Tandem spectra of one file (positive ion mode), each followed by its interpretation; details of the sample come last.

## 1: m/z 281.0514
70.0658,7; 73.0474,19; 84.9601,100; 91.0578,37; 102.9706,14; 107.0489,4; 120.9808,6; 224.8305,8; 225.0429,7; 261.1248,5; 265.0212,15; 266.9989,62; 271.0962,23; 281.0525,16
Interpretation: Likely siloxane background ion. Eluted at 1.5 min.

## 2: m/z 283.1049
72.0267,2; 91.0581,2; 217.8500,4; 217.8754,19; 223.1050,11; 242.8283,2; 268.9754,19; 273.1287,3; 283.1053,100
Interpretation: Ion formula C14H16N2NaO3+; adduct and structure open. Another ion of the same compound would help confirm this. Eluted at 1.5 min.

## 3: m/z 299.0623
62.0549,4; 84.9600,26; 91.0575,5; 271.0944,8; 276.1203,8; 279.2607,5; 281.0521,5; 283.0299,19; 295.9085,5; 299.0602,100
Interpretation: Likely metal adduct ion. This scan alone may not settle the call. Eluted at 1.5 min.

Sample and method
Sample origin: Bacillus subtilis
Acquired on: Q Exactive HF
Preparation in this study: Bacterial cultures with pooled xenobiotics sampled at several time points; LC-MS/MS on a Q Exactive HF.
Sample metadata: method: Q Exactive HF; time: time point 5
Project: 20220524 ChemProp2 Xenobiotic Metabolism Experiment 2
